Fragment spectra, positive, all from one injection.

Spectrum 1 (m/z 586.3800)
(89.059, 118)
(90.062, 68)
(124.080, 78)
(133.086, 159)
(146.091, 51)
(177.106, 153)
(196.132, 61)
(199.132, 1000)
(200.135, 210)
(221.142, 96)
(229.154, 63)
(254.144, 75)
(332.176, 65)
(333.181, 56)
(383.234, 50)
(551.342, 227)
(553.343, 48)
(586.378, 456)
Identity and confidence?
C27H56NO12+; most likely C27H52O12 as [M+NH4]+. No structure assigned. This scan alone may not settle the call. Estimated probability 0.75. Observed at 4.1 min.
Fragment ions: 586.378 = precursor; 551.342 = C27H51O11+ (H2O + NH3 lost); 199.132 = C11H19O3+; 196.132 = C11H18NO2+; 89.059 = C4H9O2+

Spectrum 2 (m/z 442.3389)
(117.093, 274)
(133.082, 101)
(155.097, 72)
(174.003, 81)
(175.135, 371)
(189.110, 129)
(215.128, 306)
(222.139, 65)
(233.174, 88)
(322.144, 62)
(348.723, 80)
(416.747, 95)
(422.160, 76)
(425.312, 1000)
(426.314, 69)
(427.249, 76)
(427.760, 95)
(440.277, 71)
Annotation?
Tentative composition C21H48NO8+. This scan alone may not settle the call. Estimated probability 0.69. Observed at 4.1 min.
Fragment ions: 425.312 = C21H45O8+ (NH3 lost); 233.174 = C12H25O4+; 215.128 = C11H19O4+; 175.135 = C12H17N+•

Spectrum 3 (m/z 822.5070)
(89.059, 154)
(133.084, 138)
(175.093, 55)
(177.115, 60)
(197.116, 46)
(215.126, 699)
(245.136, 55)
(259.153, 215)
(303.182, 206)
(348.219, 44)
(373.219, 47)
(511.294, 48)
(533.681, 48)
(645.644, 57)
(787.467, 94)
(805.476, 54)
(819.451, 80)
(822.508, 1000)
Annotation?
The ion is C37H76NO18+. This scan alone may not settle the call. Estimated probability 0.91. Observed at 4.0 min.
Fragment ions: 822.508 = precursor; 805.476 = C37H73O18+ (NH3 lost); 787.467 = C37H71O17+ (H2O + NH3 lost); 303.182 = C18H25NO3+•; 259.153 = C13H23O5+; 215.126 = C11H19O4+; 197.116 = C11H17O3+; 89.059 = C4H9O2+

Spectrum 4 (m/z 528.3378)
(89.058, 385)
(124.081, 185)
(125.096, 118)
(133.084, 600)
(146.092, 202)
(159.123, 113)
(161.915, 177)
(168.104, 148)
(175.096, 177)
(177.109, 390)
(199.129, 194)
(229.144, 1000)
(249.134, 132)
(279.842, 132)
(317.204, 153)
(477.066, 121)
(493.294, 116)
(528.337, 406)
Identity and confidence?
Tentative composition C24H50NO11+. Much of the strong signal is not assigned to this ion. Observed at 4.0 min.

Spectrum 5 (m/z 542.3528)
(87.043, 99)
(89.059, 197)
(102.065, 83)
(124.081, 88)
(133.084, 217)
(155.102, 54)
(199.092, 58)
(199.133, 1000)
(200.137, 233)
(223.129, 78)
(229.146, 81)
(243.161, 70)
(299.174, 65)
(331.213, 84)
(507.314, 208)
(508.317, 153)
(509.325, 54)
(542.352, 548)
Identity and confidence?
Tentative composition C25H52NO11+. This scan alone may not settle the call. Estimated probability 0.81. Observed at 4.1 min.
Fragment ions: 542.352 = precursor; 507.314 = C25H47O10+ (H2O + NH3 lost); 199.133 = C11H19O3+; 89.059 = C4H9O2+; 87.043 = C4H7O2+

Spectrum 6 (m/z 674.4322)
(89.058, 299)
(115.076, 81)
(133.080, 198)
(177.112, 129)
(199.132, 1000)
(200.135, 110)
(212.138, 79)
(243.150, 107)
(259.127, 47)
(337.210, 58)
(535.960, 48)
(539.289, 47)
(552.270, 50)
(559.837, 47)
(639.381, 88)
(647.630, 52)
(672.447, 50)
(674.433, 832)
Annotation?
C31H64NO14+; most likely C31H60O14 as [M+NH4]+. No structure assigned. This scan alone may not settle the call. Estimated probability 0.71. Observed at 4.2 min.
Fragment ions: 674.433 = precursor; 199.132 = C11H19O3+; 115.076 = C6H11O2+

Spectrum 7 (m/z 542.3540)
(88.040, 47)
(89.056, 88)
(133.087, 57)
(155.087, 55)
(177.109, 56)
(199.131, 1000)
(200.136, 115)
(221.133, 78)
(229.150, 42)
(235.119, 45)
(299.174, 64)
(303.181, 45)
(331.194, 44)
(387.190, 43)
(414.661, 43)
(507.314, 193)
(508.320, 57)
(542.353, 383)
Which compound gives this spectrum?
Tentative composition C25H52NO11+. This scan alone may not settle the call. Estimated probability 0.81. Observed at 4.1 min.
Fragment ions: 542.353 = precursor; 507.314 = C25H47O10+ (H2O + NH3 lost); 221.133 = C17H17+; 199.131 = C11H19O3+

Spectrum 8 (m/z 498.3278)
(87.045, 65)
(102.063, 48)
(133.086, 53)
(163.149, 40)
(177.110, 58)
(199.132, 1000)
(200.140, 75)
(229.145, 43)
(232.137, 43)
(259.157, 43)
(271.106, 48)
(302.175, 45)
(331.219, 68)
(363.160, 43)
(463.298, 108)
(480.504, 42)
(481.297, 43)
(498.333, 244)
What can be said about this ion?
Tentative composition C23H48NO10+. This scan alone may not settle the call. Estimated probability 0.76. Observed at 4.0 min.
Fragment ions: 481.297 = C23H45O10+ (NH3 lost); 199.132 = C11H19O3+; 87.045 = C4H7O2+

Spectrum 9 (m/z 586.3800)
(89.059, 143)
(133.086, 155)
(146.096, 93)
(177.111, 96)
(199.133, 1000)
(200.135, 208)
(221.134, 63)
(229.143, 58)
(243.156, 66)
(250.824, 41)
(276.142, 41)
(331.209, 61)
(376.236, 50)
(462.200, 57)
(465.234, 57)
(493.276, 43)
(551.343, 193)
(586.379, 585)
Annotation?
C27H56NO12+; most likely C27H52O12 as [M+NH4]+. No structure assigned. This scan alone may not settle the call. Estimated probability 0.74. Observed at 4.1 min.
Fragment ions: 586.379 = precursor; 551.343 = C27H51O11+ (H2O + NH3 lost); 276.142 = C12H22NO6+; 229.143 = C12H21O4+; 199.133 = C11H19O3+; 89.059 = C4H9O2+

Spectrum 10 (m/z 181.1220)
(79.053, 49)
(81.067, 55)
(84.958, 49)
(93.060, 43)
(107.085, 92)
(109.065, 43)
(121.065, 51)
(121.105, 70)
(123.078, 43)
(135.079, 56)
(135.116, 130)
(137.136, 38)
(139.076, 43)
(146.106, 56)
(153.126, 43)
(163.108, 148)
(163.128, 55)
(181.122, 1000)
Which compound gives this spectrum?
C11H17O2+; most likely C11H16O2 as [M+H]+. No structure assigned. Observed at 4.2 min.

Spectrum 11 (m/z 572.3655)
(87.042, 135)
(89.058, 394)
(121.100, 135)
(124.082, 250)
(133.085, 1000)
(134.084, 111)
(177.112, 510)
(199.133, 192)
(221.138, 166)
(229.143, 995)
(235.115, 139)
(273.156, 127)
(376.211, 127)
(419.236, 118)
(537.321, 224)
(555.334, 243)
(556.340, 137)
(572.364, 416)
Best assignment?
Tentative composition C26H54NO12+. This scan alone may not settle the call. Estimated probability 0.76. Observed at 4.1 min.
Fragment ions: 572.364 = precursor; 555.334 = C26H51O12+ (NH3 lost); 229.143 = C12H21O4+; 221.138 = C10H21O5+; 199.133 = C11H19O3+; 121.100 = C9H13+

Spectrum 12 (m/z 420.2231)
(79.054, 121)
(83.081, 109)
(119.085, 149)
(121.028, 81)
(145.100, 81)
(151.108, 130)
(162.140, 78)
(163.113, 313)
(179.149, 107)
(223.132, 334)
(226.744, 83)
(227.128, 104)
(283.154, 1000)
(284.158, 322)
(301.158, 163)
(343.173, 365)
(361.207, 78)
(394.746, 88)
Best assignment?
C19H34NO9+; most likely C19H30O9 as [M+NH4]+. No structure assigned. This scan alone may not settle the call. Estimated probability 0.76. Observed at 4.1 min.
Fragment ions: 343.173 = C17H27O7+ (C2H7NO2 lost); 283.154 = C15H23O5+; 227.128 = C12H19O4+; 223.132 = C13H19O3+; 121.028 = C7H5O2+; 119.085 = C9H11+; 79.054 = C6H7+

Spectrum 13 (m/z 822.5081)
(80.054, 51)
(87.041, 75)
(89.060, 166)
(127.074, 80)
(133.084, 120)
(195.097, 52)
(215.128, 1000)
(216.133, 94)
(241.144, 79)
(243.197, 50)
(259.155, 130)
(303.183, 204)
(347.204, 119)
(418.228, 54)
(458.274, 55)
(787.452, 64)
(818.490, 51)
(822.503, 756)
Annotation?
The ion is C37H76NO18+. This scan alone may not settle the call. Estimated probability 0.91. Observed at 4.0 min.
Fragment ions: 822.503 = precursor; 418.228 = C16H36NO11+; 347.204 = C17H31O7+; 303.183 = C18H25NO3+•; 259.155 = C13H23O5+; 241.144 = C13H21O4+; 215.128 = C11H19O4+; 89.060 = C4H9O2+

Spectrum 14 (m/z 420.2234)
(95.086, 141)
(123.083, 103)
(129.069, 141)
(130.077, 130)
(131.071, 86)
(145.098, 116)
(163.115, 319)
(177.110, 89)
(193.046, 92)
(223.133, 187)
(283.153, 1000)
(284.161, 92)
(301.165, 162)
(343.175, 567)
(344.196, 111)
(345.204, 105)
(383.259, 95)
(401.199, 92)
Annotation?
C19H34NO9+; most likely C19H30O9 as [M+NH4]+. No structure assigned. This scan alone may not settle the call. Estimated probability 0.75. Observed at 4.1 min.
Fragment ions: 343.175 = C17H27O7+ (C2H7NO2 lost); 301.165 = C15H25O6+; 283.153 = C15H23O5+; 223.133 = C13H19O3+; 130.077 = C10H10+•; 129.069 = C10H9+; 95.086 = C7H11+

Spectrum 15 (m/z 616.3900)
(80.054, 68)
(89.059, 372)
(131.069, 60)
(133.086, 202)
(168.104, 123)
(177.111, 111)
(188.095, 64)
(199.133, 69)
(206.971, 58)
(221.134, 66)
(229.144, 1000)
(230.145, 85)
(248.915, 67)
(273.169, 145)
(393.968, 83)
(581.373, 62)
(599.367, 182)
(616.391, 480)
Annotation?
C28H58NO13+; most likely C28H54O13 as [M+NH4]+. No structure assigned. This scan alone may not settle the call. Estimated probability 0.75. Observed at 4.1 min.
Fragment ions: 616.391 = precursor; 273.169 = C14H25O5+; 229.144 = C12H21O4+; 199.133 = C11H19O3+; 89.059 = C4H9O2+

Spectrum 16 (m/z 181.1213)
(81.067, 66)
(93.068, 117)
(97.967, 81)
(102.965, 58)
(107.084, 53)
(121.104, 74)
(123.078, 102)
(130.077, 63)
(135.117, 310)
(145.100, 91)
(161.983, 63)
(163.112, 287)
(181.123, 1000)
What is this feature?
C11H17O2+; most likely C11H16O2 as [M+H]+. No structure assigned. Estimated probability 0.87. Observed at 4.1 min.
Possible structures for C11H16O2 [M+H]+ (probability): Dihydroactinidiolide, CC1(C)CCCC2(C)OC(=O)C=C12: 43%; 5-(but-3-en-1-yl)-3-propylfuran-2(5H)-one, C=CCCC1C=C(CCC)C(=O)O1: 12%; 4,7-dimethyl-3,4,4a,7,8,8a-hexahydroisochromen-1-one, CC1C=CC2C(C)COC(=O)C2C1: 3%; not listed: 42%
Fragment ions: 181.123 = precursor; 163.112 = C11H15O+ (H2O lost); 145.100 = C11H13+ (2 H2O lost); 135.117 = C10H15+ (CH2O2 lost); 130.077 = C10H10+•

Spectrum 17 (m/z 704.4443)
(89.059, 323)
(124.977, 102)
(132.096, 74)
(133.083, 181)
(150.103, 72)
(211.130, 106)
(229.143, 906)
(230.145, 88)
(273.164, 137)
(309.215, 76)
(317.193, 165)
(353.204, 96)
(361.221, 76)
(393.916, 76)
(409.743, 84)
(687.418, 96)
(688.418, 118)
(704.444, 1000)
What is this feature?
C32H66NO15+; most likely C32H62O15 as [M+NH4]+. No structure assigned. This scan alone may not settle the call. Estimated probability 0.86. Observed at 4.2 min.
Possible structures for C32H62O15 [M+NH4]+ (probability): O=C(O)CCCCCCCCC(=O)OCCOCCOCCOCCOCCOCCOCCOCCOCCOCCOCCO (in silico): 10%; O=C(CCCCCCCCC(=O)OCCOCCOCCOCCOCCOCCO)OCCOCCOCCOCCOCCO (in silico): 3%; not listed: 87%
Fragment ions: 704.444 = precursor; 687.418 = C32H63O15+ (NH3 lost); 361.221 = C18H33O7+; 273.164 = C21H21+; 229.143 = C12H21O4+; 89.059 = C4H9O2+

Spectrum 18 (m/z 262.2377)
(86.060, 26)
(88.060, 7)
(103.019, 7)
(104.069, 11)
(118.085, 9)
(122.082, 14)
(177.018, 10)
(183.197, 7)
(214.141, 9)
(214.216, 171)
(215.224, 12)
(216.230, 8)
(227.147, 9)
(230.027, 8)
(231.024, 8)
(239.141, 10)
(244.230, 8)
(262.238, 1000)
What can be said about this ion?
Tentative composition C14H32NO3+. This scan alone may not settle the call. Estimated probability 0.85. Observed at 4.2 min.
Fragment ions: 262.238 = precursor; 214.216 = C13H28NO+ (CH4O2 lost); 86.060 = C4H8NO+

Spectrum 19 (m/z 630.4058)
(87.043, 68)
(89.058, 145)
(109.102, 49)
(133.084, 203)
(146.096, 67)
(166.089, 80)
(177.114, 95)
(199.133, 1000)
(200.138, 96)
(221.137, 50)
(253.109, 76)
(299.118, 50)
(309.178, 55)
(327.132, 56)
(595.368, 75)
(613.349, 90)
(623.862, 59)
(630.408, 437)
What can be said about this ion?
C29H60NO13+; most likely C29H56O13 as [M+NH4]+. No structure assigned. This scan alone may not settle the call. Estimated probability 0.78. Observed at 4.1 min.
Fragment ions: 630.408 = precursor; 595.368 = C29H55O12+ (H2O + NH3 lost); 221.137 = C10H21O5+; 199.133 = C11H19O3+; 109.102 = C8H13+

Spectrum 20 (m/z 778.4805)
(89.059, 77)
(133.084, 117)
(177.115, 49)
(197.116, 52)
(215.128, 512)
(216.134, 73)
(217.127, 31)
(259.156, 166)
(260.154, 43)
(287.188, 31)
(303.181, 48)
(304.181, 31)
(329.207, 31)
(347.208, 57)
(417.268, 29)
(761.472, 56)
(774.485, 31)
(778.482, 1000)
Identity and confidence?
The ion is C35H72NO17+. This scan alone may not settle the call. Estimated probability 0.96. Observed at 4.0 min.
Fragment ions: 778.482 = precursor; 303.181 = C15H27O6+; 259.156 = C16H21NO2+•; 215.128 = C11H19O4+; 197.116 = C11H17O3+; 89.059 = C4H9O2+

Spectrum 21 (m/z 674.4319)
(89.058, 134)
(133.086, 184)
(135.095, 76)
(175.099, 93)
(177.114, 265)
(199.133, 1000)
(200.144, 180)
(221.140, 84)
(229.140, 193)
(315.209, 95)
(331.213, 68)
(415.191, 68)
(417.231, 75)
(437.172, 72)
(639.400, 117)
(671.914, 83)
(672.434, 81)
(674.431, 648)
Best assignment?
Tentative composition C31H64NO14+. This scan alone may not settle the call. Estimated probability 0.77. Observed at 4.2 min.
Fragment ions: 674.431 = precursor; 417.231 = C17H37O11+; 331.213 = C17H31O6+; 315.209 = C24H27+; 200.144 = C14H18N+; 199.133 = C11H19O3+

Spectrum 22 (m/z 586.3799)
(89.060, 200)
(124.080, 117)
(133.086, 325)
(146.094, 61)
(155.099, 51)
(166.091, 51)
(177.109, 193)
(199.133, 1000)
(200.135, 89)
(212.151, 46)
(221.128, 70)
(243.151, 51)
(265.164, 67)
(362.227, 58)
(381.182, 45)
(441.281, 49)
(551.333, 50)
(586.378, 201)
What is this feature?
C27H56NO12+; most likely C27H52O12 as [M+NH4]+. No structure assigned. This scan alone may not settle the call. Estimated probability 0.74. Observed at 4.1 min.
Fragment ions: 586.378 = precursor; 441.281 = C24H41O7+; 265.164 = C12H25O6+; 199.133 = C11H19O3+; 89.060 = C4H9O2+

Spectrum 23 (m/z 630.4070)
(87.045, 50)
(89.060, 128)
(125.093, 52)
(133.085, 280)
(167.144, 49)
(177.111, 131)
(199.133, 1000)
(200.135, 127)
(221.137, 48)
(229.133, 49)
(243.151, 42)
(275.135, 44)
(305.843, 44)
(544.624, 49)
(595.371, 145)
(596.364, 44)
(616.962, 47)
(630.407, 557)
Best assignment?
C29H60NO13+; most likely C29H56O13 as [M+NH4]+. No structure assigned. Estimated probability 0.79. Observed at 4.2 min.
Fragment ions: 630.407 = precursor; 596.364 = C28H54NO12+ (CH6O lost); 595.371 = C29H55O12+ (H2O + NH3 lost); 221.137 = C10H21O5+; 199.133 = C11H19O3+; 89.060 = C4H9O2+

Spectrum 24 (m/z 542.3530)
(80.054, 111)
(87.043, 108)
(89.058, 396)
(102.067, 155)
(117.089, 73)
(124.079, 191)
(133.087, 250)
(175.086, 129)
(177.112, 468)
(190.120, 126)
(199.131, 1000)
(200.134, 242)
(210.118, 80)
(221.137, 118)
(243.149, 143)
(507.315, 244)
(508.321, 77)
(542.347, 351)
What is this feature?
Tentative composition C25H52NO11+. This scan alone may not settle the call. Estimated probability 0.81. Observed at 4.0 min.
Fragment ions: 542.347 = precursor; 507.315 = C25H47O10+ (H2O + NH3 lost); 221.137 = C10H21O5+; 199.131 = C11H19O3+; 87.043 = C4H7O2+

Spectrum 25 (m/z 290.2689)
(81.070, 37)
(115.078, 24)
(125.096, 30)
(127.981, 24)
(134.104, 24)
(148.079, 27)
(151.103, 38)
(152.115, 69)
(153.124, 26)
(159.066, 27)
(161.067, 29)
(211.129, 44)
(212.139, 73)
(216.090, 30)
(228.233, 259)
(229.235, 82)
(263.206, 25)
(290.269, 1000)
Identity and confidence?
Tentative composition C16H36NO3+. Observed at 4.1 min.

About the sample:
Organism: Homo sapiens
MS platform: maXis
Study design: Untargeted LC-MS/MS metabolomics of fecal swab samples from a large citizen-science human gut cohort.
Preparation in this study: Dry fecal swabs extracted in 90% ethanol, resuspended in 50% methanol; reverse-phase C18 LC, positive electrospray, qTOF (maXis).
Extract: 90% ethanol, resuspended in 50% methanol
Material: feces
Clinical group: healthy
Title: AmericanGut3K dataset
